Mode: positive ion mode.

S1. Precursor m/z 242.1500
strong (>30%): 99.0443 [C5H7O2+ (loss of C6H13N3O)] 111.0804 [C7H11O+ (loss of C4H9N3O2)] 114.0663 [C4H8N3O+ (loss of C7H12O2)] 151.0758 [C9H11O2+ (loss of C2H9N3O)] 207.0660 210.1242 [C10H16N3O2+ (loss of CH4O)] 223.1316 [C11H17N3O2+•] 230.0813 242.1494 [precursor]
medium (5-30%): 69.0704 [C5H9+ (loss of C6H11N3O3)] 81.0703 [C6H9+ (loss of C5H11N3O3)] 83.0494 [C5H7O+ (loss of C6H13N3O2)] 95.0494 [C6H7O+ (loss of C5H13N3O2)] 95.0858 [C7H11+ (loss of C4H9N3O3)] 97.0649 [C6H9O+ (loss of C5H11N3O2)] 107.0858 [C8H11+ (loss of C3H9N3O3)] 109.0650 [C7H9O+ (loss of C4H11N3O2)] 125.0962 [C8H13O+ (loss of C3H7N3O2)] 156.9950 161.0598 165.0913 [C10H13O2+ (loss of CH7N3O)] 198.0223
Annotation?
Ion C11H20N3O3+, likely [M+H]+ of C11H19N3O3; structure open. This scan alone may not settle the call. Estimated probability 0.72. Elutes at 0.9 min.

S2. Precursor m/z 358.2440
strong (>30%): 89.0599 [C4H9O2+] 101.0598 [C5H9O2+] 133.0860 145.0860 [C7H13O3+] 313.1870 [C13H29O8+ (loss of C2H7N)]
medium (5-30%): 57.0340 [C3H5O+] 86.0069 86.0970 107.0926 140.0686 163.0961 [C7H15O4+ (loss of C8H21NO4)] 207.1248 319.9316
Best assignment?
Ion C15H36NO8+, likely [M+NH4]+ of C15H32O8; structure open. Estimated probability 0.81. Elutes at 1.2 min.

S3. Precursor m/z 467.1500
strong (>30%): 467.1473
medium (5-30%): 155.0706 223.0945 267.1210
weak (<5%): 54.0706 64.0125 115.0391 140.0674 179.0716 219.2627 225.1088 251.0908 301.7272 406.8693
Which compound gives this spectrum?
By mass alone: 155.0706 C8H11O3+, 115.0391 C5H7O3+. Elutes at 1.5 min.

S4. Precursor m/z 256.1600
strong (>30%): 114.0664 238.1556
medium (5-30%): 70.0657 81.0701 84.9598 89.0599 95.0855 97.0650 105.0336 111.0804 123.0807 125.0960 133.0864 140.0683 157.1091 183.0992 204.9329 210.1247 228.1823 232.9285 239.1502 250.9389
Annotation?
By mass alone: 70.0657 C4H8N+. Elutes at 1.6 min.

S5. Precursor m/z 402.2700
strong (>30%): 89.0599 [C4H9O2+] 133.0862 149.0600 [C9H9O2+] 202.1077 [C9H16NO4+] 209.0811 [C11H13O4+ (loss of C6H27NO5)] 357.2125 [C15H33O9+ (loss of C2H7N)]
medium (5-30%): 57.0343 [C3H5O+] 101.0601 [C5H9O2+] 123.1170 [C9H15+] 137.0598 [C8H9O2+] 145.0497 [C6H9O4+] 145.0865 [C7H13O3+] 177.1125 [C8H17O4+] 189.1117 [C9H17O4+] 191.0703 [C11H11O3+] 195.1232 [C8H19O5+] 203.1106 206.1181 [C12H16NO2+ (loss of C5H24O7)]
weak (<5%): 84.0812 87.0443 [C4H7O2+] 102.0917 207.1220
Annotation?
Ion formula probably C17H40NO9+. Estimated probability 0.53. Elutes at 1.8 min.

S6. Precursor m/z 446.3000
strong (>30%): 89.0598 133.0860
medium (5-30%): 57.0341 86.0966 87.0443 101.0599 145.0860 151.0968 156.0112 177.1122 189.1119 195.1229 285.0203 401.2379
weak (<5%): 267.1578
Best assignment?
By mass alone: 89.0598 C4H9O2+, 87.0443 C4H7O2+, 86.0966 C5H12N+, 57.0341 C3H5O+. Possible markers: 89.0598 (polyethylene glycol unit). Elutes at 1.9 min.

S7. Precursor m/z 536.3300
strong (>30%): 89.0599 [C4H9O2+] 101.0598 [C5H9O2+] 133.0860 145.0861 [C7H13O3+]
medium (5-30%): 57.0340 [C3H5O+] 59.0497 [C3H7O+] 87.0442 [C4H7O2+] 99.0443 [C5H7O2+] 107.0706 [C4H11O3+] 119.0702 [C5H11O3+] 163.0965 [C7H15O4+] 207.1227 [C9H19O5+] 219.1022 [C13H15O3+] 281.1356 519.3037 [C22H47O13+ (loss of NH3)]
weak (<5%): 151.0965 177.1128
Annotation?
Ion C22H50NO13+, likely [M+NH4]+ of C22H46O13; structure open. Estimated probability 0.86. Elutes at 2.0 min.
Candidates for C22H46O13 [M+NH4]+, with the chance of each: OCCOCCOCCOCCOCC(O)COCC(O)COCCOCCOCCOCCO (in silico) (0.09); OCCOCCOCCOCC(O)COCCOCCOCC(O)COCCOCCOCCO (in silico) (0.05); OCCOCC(COCCO)(COCCO)COCC(COCCO)(COCCO)COCCO (0.03); something else (0.83)

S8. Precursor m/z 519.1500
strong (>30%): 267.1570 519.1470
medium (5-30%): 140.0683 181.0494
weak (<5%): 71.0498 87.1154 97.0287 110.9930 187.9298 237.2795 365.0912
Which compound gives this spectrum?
By mass alone: 97.0287 C5H5O2+, 71.0498 C4H7O+. Elutes at 2.5 min.

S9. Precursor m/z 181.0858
strong (>30%): 56.9653 163.0756 [C10H11O2+ (loss of H2O)]
medium (5-30%): 79.0545 [C6H7+ (loss of C4H6O3)] 93.0699 [C7H9+ (loss of C3H4O3)] 95.0493 [C6H7O+ (loss of C4H6O2)] 97.9915 107.0857 [C8H11+ (loss of C2H2O3)] 111.9685 116.0019 121.0648 [C8H9O+ (loss of C2H4O2)] 121.1013 123.0805 [C8H11O+ (loss of C2H2O2)] 129.0384 135.0806 [C9H11O+ (loss of CH2O2)] 135.1169 138.0436 163.1115 181.0861 [precursor]
weak (<5%): 99.0441 [C5H7O2+ (loss of C5H6O)] 123.0439 [C7H7O2+ (loss of C3H6O)] 164.0797 171.0655
What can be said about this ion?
Ion formula C10H13O3+; adduct and structure open. This scan alone may not settle the call. Estimated probability 0.98. Elutes at 3.1 min.

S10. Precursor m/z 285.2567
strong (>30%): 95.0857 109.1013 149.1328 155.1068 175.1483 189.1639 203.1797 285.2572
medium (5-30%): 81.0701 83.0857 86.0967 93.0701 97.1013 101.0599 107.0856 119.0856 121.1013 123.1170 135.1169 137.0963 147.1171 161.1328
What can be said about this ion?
By mass alone: 161.1328 C12H17+, 149.1328 C11H17+, 147.1171 C11H15+, 135.1169 C10H15+, 123.1170 C9H15+, 119.0856 C9H11+, 109.1013 C8H13+, 107.0856 C8H11+, 97.1013 C7H13+, 95.0857 C7H11+, 93.0701 C7H9+, 83.0857 C6H11+, 81.0701 C6H9+. Elutes at 4.1 min.

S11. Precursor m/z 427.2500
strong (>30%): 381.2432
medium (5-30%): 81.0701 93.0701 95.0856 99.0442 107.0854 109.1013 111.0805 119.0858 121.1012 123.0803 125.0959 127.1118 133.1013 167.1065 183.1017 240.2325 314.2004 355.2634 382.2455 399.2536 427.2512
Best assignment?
By mass alone: 119.0858 C9H11+, 109.1013 C8H13+, 107.0854 C8H11+, 95.0856 C7H11+, 93.0701 C7H9+, 81.0701 C6H9+. Elutes at 4.3 min.

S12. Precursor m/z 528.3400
strong (>30%): 59.0497 [C3H7O+] 85.0286 [C4H5O2+] 127.0391 [C6H7O3+] 145.0497 [C6H9O4+]
medium (5-30%): 71.0494 [C4H7O+] 81.0700 [C6H9+] 83.0493 [C5H7O+] 93.0702 [C7H9+] 95.0855 [C7H11+] 97.0285 [C5H5O2+] 99.0442 [C5H7O2+] 105.0699 [C8H9+] 107.0856 [C8H11+] 109.0287 [C6H5O2+] 109.0651 [C7H9O+] 109.1014 [C8H13+] 123.0807 [C8H11O+] 125.0963 [C8H13O+] 127.1117 [C8H15O+] 163.0605 [C6H11O5+] 183.1019 [C10H15O3+] 447.3474
Which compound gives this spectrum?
Tentatively CCCCCCCCCCCCOC1OC(CO)C(OC2OC(CO)C(O)C(O)C2O)C(O)C1O or a related isomer (C24H46O11, [M+NH4]+). Estimated probability 0.57. Elutes at 4.4 min.
Candidates for C24H46O11 [M+NH4]+, with the chance of each: CCCCCCCCCCCCOC1OC(COC2OC(CO)C(O)C(O)C2O)C(O)C(O)C1O (0.06); CCCCCCCCCCCCOC1OC(CO)C(OC2OC(CO)C(O)C(O)C2O)C(O)C1O (0.04); something else (0.90)

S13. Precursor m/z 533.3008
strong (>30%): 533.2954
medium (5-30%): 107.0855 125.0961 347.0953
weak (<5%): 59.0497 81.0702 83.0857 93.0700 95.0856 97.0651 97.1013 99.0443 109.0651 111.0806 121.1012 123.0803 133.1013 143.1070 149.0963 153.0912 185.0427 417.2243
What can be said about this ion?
By mass alone: 143.1070 C8H15O2+, 109.0651 C7H9O+, 107.0855 C8H11+, 99.0443 C5H7O2+, 97.1013 C7H13+, 97.0651 C6H9O+, 95.0856 C7H11+, 93.0700 C7H9+, 83.0857 C6H11+, 81.0702 C6H9+, 59.0497 C3H7O+. Elutes at 4.5 min.

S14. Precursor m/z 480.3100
strong (>30%): 339.2898 [C21H39O3+ (loss of C2H8NO4P)]
medium (5-30%): 55.0548 [C4H7+] 57.0341 [C3H5O+] 57.0705 [C4H9+] 67.0547 [C5H7+] 69.0703 [C5H9+] 81.0702 [C6H9+] 83.0858 [C6H11+] 93.0701 [C7H9+] 95.0856 [C7H11+] 97.1012 [C7H13+] 104.1072 [C5H14NO+] 107.0857 [C8H11+] 109.1013 [C8H13+] 121.1013 125.0962 [C8H13O+] 135.1169 [C10H15+] 184.0735 [C5H15NO4P+] 340.2942
weak (<5%): 99.0443 [C5H7O2+] 123.0807 [C8H11O+] 133.1011
Annotation?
Ion formula probably C23H47NO7P+. Likely class: Glycerophospholipids. Estimated probability 0.86. Elutes at 4.8 min.

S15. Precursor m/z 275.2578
strong (>30%): 57.0704 [C4H9+] 71.0859 [C5H11+] 85.1013 [C6H13+ (loss of C10H22O3)] 89.0599 107.0704 [C4H11O3+ (loss of C12H24)]
medium (5-30%): 69.0703 [C5H9+] 81.0701 [C6H9+ (loss of C10H26O3)] 91.0544 93.0700 [C7H9+ (loss of C9H26O3)] 95.0856 [C7H11+ (loss of C9H24O3)] 105.0701 109.1015 [C8H13+ (loss of C8H22O3)] 117.0701 119.0857 121.1013 131.0860 133.1018 135.1167 [C10H15+ (loss of C6H20O3)] 147.1170 149.1326 [C11H17+ (loss of C5H18O3)] 159.1169 257.1902
What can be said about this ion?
Likely 2-(2-dodecoxyethoxy)ethanol, CCCCCCCCCCCCOCCOCCO or a close isomer (C16H34O3, [M+H]+). Likely class: Organooxygen compounds. Estimated probability 0.71. Elutes at 5.1 min.
Candidates for C16H34O3 [M+H]+, with the chance of each: 2-(2-dodecoxyethoxy)ethanol, CCCCCCCCCCCCOCCOCCO (0.71); something else (0.29)

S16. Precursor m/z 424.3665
strong (>30%): 89.0599 133.0861
medium (5-30%): 57.0705 [C4H9+] 71.0859 [C5H11+] 73.0652 [C4H9O+] 85.1014 [C6H13+] 90.0632 177.1124 239.1492 [C10H23O6+ (loss of C12H27N)] 407.3374 [C22H47O6+ (loss of NH3)]
Best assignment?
Tentatively Laureth-5, CCCCCCCCCCCCOCCOCCOCCOCCOCCO or a related isomer (C22H46O6, [M+NH4]+). Estimated probability 0.65. Elutes at 5.2 min.
Candidates for C22H46O6 [M+NH4]+, with the chance of each: Laureth-5, CCCCCCCCCCCCOCCOCCOCCOCCOCCO (0.65); CCCCCCCC(C)CCCOCCOCCOCCOCCOCCO (0.03); CCCCCCCCC(C)CCOCCOCCOCCOCCOCCO (0.03); something else (0.29)

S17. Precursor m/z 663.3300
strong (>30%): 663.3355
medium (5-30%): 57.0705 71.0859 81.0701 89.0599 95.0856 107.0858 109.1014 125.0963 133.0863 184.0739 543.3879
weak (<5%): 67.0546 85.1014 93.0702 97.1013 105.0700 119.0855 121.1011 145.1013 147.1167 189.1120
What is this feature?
By mass alone: 147.1167 C11H15+, 145.1013 C11H13+, 119.0855 C9H11+, 109.1014 C8H13+, 107.0858 C8H11+, 105.0700 C8H9+, 97.1013 C7H13+, 95.0856 C7H11+, 93.0702 C7H9+, 89.0599 C4H9O2+, 85.1014 C6H13+, 81.0701 C6H9+, 71.0859 C5H11+, 67.0546 C5H7+, 57.0705 C4H9+. Possible markers: 89.0599 (polyethylene glycol unit). Elutes at 5.3 min.

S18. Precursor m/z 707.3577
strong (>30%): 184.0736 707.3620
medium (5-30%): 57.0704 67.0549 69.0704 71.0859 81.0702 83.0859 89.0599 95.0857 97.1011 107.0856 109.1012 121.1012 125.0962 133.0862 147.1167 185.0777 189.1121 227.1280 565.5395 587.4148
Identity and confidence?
By mass alone: 147.1167 C11H15+, 109.1012 C8H13+, 107.0856 C8H11+, 97.1011 C7H13+, 95.0857 C7H11+, 89.0599 C4H9O2+, 83.0859 C6H11+, 81.0702 C6H9+, 71.0859 C5H11+, 69.0704 C5H9+, 67.0549 C5H7+, 57.0704 C4H9+. Possible markers: 89.0599 (polyethylene glycol unit). Elutes at 5.3 min.

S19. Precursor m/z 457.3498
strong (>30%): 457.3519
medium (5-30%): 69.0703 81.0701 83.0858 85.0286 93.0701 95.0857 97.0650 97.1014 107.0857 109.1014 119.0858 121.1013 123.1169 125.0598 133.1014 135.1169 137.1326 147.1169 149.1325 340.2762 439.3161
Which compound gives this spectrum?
By mass alone: 149.1325 C11H17+, 147.1169 C11H15+, 137.1326 C10H17+, 135.1169 C10H15+, 123.1169 C9H15+, 119.0858 C9H11+, 109.1014 C8H13+, 107.0857 C8H11+, 97.1014 C7H13+, 97.0650 C6H9O+, 95.0857 C7H11+, 93.0701 C7H9+, 85.0286 C4H5O2+, 83.0858 C6H11+, 81.0701 C6H9+, 69.0703 C5H9+. Elutes at 5.5 min.

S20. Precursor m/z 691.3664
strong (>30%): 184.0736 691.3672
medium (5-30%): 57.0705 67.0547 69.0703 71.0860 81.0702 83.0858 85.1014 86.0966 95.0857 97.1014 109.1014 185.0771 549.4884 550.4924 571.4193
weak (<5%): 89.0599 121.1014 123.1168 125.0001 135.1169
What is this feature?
By mass alone: 109.1014 C8H13+, 97.1014 C7H13+, 95.0857 C7H11+, 86.0966 C5H12N+, 85.1014 C6H13+, 83.0858 C6H11+, 81.0702 C6H9+, 71.0860 C5H11+, 69.0703 C5H9+, 67.0547 C5H7+, 57.0705 C4H9+. Elutes at 5.6 min.

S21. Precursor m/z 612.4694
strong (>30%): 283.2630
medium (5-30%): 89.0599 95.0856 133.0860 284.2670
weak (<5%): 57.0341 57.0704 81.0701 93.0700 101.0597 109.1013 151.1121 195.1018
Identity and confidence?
By mass alone: 95.0856 C7H11+, 89.0599 C4H9O2+. Possible markers: 89.0599 (polyethylene glycol unit). Elutes at 5.7 min.

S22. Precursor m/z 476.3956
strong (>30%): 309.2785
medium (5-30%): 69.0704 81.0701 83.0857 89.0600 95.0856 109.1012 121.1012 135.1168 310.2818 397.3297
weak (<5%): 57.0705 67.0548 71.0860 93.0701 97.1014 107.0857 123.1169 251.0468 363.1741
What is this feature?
Ion formula C26H54NO6+; adduct and structure open. Much of the strong signal is not assigned to this ion. Elutes at 5.8 min.

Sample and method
Organism or sample type: Homo sapiens
Acquired on: Q Exactive
Preparation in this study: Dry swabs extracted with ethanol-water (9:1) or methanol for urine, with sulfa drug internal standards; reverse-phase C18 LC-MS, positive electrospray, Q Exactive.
Sample: clinical group: healthy; extract: ethanol-water (9:1); material: vagina; method: C18 positive ESI, Q Exactive
Title: Amerindians UrbanizationGradient
Accession: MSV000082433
